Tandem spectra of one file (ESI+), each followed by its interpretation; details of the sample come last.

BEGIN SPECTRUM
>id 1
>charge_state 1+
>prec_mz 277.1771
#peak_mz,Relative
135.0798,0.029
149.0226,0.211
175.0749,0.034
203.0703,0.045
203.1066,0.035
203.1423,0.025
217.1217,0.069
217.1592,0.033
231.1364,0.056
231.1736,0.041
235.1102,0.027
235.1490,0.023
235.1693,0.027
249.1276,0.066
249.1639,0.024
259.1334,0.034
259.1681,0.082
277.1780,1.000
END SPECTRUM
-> Unassigned. RT 8.2 min.

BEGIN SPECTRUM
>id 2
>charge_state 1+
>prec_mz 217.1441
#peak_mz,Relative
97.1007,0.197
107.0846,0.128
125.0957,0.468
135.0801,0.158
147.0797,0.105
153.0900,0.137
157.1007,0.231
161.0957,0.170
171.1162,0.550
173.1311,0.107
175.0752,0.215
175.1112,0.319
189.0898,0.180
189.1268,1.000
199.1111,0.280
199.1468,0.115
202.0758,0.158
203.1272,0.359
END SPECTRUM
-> Likely formula C11H20O4 ([M+H]+, ion C11H21O4+). RT 8.2 min.

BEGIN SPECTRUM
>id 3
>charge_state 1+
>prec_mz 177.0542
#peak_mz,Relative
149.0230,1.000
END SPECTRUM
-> [M+H-H2O]+ of C10H10O4; best candidate, uncertain: Monoethyl phthalate, CCOC(=O)c1ccccc1C(=O)O. Estimated probability 0.57. RT 8.5 min.
Peak assignments: 149.0230 C8H5O3+ (loss of C2H4)
Possible structures for C10H10O4 [M+H-H2O]+ (probability): Monoethyl phthalate, CCOC(=O)c1ccccc1C(=O)O (0.57); not listed (0.43)

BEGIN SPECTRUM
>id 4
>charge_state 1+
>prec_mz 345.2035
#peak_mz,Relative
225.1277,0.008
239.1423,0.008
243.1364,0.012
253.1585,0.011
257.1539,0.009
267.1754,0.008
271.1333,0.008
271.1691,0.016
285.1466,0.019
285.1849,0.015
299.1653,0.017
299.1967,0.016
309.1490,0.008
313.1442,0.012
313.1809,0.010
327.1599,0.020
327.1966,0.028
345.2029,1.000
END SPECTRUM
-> Neutral losses: CH2O2 to 299.1967. RT 8.6 min.

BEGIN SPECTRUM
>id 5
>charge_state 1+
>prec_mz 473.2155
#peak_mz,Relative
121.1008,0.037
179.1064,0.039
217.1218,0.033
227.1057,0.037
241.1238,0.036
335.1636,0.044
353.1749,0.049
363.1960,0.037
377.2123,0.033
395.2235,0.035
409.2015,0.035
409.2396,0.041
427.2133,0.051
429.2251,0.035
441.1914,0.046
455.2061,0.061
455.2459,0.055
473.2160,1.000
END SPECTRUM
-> Ion formula probably C26H33O8+. Estimated probability 0.85. RT 7.8 min.
Peak assignments: 121.1008 C9H13+; 179.1064 C11H15O2+; 217.1218 C14H17O2+; 227.1057 C15H15O2+; 335.1636 C22H23O3+; 429.2251 C25H33O6+ (loss of CO2); 455.2061 C26H31O7+ (loss of H2O); 473.2160 C26H33O8+ precursor

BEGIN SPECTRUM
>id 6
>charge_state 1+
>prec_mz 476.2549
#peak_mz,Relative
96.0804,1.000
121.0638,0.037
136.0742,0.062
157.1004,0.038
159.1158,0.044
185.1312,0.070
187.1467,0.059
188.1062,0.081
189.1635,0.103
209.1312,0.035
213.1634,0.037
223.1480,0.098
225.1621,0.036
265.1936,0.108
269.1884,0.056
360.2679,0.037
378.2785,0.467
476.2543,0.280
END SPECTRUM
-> Neutral losses: H3PO4 to 378.2785. By mass alone: 96.0804 C6H10N+. Ranked ion formulas (unconfirmed): C26H39NO5P+, score 0.29. RT 8.5 min.

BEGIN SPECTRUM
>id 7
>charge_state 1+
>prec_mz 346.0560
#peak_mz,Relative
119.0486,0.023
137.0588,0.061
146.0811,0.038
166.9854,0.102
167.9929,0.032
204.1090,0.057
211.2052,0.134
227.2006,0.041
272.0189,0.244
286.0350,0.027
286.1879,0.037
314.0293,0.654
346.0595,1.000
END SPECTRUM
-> Neutral losses: CH4O to 314.0293. Ranked ion formulas (unconfirmed): C17H16NO3S2+, score 0.84. Top candidate: [M+H]+ of C17H15NO3S2. Assuming C17H16NO3S2+: peaks explained: 314.0293 C16H12NO2S2+, 286.0350 C15H12NOS2+, 272.0189 C14H10NOS2+, 167.9929 C7H6NS2+, 137.0588 C8H9O2+. RT 8.5 min.

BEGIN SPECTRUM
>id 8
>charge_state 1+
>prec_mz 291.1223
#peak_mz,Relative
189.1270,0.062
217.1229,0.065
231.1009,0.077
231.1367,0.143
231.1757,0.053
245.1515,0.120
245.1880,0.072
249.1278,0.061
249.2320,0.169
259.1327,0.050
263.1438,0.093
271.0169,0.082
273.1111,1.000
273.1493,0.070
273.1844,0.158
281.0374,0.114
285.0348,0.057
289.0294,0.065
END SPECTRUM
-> Neutral losses: H2O to 273.1111. Ranked ion formulas (unconfirmed): C16H19O5+, score 0.88. Top candidate: [M+H]+ of C16H18O5. Assuming C16H19O5+: peaks explained: 273.1111 C16H17O4+, 231.1009 C14H15O3+, 189.1270 C13H17O+. RT 8.4 min.

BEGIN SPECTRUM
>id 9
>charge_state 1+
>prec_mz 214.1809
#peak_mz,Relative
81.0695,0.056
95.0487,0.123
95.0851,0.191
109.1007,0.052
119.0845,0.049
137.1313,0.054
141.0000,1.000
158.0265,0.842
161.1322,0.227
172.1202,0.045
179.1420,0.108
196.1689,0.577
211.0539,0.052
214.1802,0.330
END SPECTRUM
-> Neutral losses: H2O to 196.1689. By mass alone: 109.1007 C8H13+, 95.0851 C7H11+, 81.0695 C6H9+. RT 7.6 min.

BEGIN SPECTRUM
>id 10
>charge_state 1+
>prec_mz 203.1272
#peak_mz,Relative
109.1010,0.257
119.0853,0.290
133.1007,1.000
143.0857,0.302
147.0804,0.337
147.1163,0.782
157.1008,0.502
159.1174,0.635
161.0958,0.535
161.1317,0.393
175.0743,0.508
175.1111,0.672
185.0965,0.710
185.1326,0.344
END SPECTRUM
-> Ion formula probably C10H19O4+. May be an in-source fragment. RT 8.2 min.

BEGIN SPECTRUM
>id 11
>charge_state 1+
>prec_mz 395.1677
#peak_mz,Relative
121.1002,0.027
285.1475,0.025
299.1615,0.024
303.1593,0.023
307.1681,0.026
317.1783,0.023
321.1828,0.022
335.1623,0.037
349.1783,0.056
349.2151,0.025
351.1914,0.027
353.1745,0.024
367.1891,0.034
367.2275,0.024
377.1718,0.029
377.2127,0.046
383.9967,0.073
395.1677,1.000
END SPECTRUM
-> By mass alone: 121.1002 C9H13+. RT 7.7 min.

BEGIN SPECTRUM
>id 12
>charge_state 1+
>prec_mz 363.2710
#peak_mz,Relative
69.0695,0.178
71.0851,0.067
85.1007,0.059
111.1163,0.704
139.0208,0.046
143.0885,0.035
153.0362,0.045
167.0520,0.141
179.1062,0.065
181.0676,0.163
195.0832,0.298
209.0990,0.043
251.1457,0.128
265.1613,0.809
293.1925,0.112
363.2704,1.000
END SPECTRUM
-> Ion formula probably C23H39OS+. Estimated probability 0.75. RT 8.4 min.
Peak assignments: 69.0695 C5H9+; 71.0851 C5H11+; 85.1007 C6H13+; 111.1163 C8H15+; 139.0208 C7H7OS+; 143.0885 C8H15S+; 153.0362 C8H9OS+; 167.0520 C9H11OS+; 181.0676 C10H13OS+; 195.0832 C11H15OS+; 209.0990 C12H17OS+; 251.1457 C15H23OS+; 265.1613 C16H25OS+ (loss of C7H14); 293.1925 C18H29OS+ (loss of C5H10); 363.2704 C23H39OS+ precursor

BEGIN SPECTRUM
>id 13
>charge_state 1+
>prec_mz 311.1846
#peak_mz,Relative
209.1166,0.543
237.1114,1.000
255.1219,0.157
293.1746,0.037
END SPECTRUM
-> Likely formula C17H26O5 ([M+H]+, ion C17H27O5+). Estimated probability 0.83. RT 8.2 min.
Peak assignments: 209.1166 C12H17O3+; 237.1114 C13H17O4+ (loss of C4H10O); 255.1219 C13H19O5+ (loss of C4H8)

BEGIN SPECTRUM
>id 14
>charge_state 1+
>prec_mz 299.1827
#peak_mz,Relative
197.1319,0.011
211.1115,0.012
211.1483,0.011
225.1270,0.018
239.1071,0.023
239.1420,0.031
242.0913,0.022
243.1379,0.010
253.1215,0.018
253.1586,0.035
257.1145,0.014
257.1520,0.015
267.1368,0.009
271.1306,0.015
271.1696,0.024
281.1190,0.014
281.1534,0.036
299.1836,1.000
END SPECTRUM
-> Reads as calcium adduct ion (CaC14H31N2S+). Estimated probability 0.62. RT 7.7 min.

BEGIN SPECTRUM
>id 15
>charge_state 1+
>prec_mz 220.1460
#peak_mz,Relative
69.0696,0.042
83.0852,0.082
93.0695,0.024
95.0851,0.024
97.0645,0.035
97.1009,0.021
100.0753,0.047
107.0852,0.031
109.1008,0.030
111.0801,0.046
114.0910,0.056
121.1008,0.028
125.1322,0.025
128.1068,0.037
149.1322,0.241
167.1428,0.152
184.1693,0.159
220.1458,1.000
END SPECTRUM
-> Ion formula probably C11H23ClNO+. Estimated probability 0.78. RT 8.3 min.
Peak assignments: 69.0696 C5H9+; 83.0852 C6H11+; 93.0695 C7H9+; 95.0851 C7H11+; 97.0645 C6H9O+; 97.1009 C7H13+; 100.0753 C5H10NO+; 107.0852 C8H11+; 109.1008 C8H13+; 111.0801 C7H11O+; 114.0910 C6H12NO+; 125.1322 C9H17+ (loss of C2H6ClNO); 128.1068 C7H14NO+ (loss of C4H9Cl); 184.1693 C11H22NO+ (loss of HCl); 220.1458 C11H23ClNO+ precursor

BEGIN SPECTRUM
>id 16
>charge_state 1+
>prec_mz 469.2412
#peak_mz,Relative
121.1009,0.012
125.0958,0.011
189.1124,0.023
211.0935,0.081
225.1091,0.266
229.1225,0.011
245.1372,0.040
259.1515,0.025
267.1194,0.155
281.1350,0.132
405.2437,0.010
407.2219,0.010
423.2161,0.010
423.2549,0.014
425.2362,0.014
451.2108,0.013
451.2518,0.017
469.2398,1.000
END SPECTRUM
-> Ion formula probably C22H38NaO9+. RT 8.2 min.
Peak assignments: 121.1009 C9H13+; 125.0958 C8H13O+; 189.1124 C9H17O4+; 211.0935 C9H16NaO4+; 225.1091 C10H18NaO4+; 245.1372 C12H21O5+; 259.1515 C11H24NaO5+; 267.1194 C12H20NaO5+; 281.1350 C13H22NaO5+; 469.2398 C22H38NaO9+ precursor

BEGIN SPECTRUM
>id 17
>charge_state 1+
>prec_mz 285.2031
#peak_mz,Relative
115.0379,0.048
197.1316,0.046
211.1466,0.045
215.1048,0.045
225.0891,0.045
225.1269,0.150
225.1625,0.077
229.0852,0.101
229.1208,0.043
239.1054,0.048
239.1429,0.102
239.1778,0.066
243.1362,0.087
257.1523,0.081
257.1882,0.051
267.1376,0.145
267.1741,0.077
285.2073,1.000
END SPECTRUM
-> Ion formula C14H30NaO4+; adduct and structure open. Another ion of the same compound would help confirm this. RT 8.5 min.

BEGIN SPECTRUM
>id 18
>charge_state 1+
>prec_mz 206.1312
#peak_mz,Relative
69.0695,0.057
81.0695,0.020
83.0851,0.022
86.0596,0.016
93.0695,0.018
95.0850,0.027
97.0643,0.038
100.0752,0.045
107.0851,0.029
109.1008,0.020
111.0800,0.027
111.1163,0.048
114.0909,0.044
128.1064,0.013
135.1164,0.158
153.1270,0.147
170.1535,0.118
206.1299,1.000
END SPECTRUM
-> Neutral losses: HCl to 170.1535. By mass alone: 170.1535 C10H20NO+, 153.1270 C10H17O+, 135.1164 C10H15+, 128.1064 C7H14NO+, 114.0909 C6H12NO+, 111.1163 C8H15+, 100.0752 C5H10NO+, 86.0596 C4H8NO+, 83.0851 C6H11+, 69.0695 C5H9+. RT 7.6 min.

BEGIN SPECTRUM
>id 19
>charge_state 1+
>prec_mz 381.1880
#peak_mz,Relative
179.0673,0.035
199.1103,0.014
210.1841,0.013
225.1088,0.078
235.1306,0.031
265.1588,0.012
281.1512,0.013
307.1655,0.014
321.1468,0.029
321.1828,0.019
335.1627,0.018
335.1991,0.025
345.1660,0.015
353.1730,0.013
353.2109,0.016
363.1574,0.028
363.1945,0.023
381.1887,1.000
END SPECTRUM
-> Ion formula probably C18H30NaO7+. RT 8.4 min.

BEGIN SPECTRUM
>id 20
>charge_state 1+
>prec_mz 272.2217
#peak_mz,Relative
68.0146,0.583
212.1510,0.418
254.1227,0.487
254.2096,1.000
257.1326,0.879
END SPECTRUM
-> Ion formula C15H30NO3+; adduct and structure open. RT 7.8 min.

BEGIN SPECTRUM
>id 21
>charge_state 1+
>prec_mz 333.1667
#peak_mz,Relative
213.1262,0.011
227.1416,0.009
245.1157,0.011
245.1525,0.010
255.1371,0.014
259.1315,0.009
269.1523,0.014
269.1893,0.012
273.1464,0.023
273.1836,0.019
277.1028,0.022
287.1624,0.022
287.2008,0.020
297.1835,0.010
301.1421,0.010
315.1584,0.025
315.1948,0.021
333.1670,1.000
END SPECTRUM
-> Likely formula C17H26O5 ([M+Na]+, ion C17H26NaO5+). Another ion of the same compound would help confirm this. Estimated probability 0.78. RT 8.2 min.
Peak assignments: 213.1262 C15H17O+; 227.1416 C16H19O+; 245.1157 C15H17O3+ (loss of C2H9NaO2); 245.1525 C16H21O2+ (loss of CH5NaO3); 255.1371 C17H19O2+ (loss of H7NaO3); 259.1315 C16H19O3+ (loss of CH7NaO2); 273.1464 C17H21O3+ (loss of H5NaO2); 277.1028 C13H18NaO5+ (loss of C4H8); 333.1670 C17H26NaO5+ precursor

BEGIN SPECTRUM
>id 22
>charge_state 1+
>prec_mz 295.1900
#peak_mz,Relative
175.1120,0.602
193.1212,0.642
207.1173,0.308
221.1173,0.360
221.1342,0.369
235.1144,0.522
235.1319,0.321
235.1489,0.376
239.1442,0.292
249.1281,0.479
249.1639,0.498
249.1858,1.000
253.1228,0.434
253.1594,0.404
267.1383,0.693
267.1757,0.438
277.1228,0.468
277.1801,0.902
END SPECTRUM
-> Ion formula C17H27O4+; adduct and structure open. RT 7.8 min.

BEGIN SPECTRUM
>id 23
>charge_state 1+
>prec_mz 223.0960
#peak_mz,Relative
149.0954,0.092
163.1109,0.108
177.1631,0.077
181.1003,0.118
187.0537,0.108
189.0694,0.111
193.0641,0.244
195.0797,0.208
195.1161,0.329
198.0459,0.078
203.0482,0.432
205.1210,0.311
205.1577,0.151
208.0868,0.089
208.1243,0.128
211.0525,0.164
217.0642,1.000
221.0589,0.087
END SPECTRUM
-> Ion formula probably C12H15O4+. This spectrum alone may not be enough to confirm it. RT 8.4 min.

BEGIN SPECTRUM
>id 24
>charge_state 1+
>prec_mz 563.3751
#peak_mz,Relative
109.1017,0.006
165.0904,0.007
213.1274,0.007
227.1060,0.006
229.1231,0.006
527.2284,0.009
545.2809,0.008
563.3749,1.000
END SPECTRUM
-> Ion formula C27H56NaO10+; adduct and structure open. Class: Organooxygen compounds. Another ion of the same compound would help confirm this. Estimated probability 0.93. RT 7.5 min.
Peak assignments: 109.1017 C8H13+; 165.0904 C10H13O2+; 213.1274 C15H17O+; 227.1060 C15H15O2+; 563.3749 C27H56NaO10+ precursor

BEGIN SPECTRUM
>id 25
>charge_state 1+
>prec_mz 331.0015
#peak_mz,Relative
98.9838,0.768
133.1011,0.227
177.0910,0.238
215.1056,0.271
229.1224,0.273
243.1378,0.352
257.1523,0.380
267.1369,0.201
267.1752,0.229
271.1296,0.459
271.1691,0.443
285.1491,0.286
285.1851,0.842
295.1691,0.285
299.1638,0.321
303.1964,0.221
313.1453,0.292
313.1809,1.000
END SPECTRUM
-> Not annotated. RT 8.3 min.

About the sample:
Source given for the study: environmental samples
MS platform: Q Exactive
Study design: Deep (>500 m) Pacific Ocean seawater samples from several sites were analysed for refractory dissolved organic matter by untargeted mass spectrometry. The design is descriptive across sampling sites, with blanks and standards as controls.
Material: deep seawater dissolved organic matter
Setting: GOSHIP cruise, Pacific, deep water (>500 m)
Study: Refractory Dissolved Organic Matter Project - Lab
Keywords: dissolved organic matter
MassIVE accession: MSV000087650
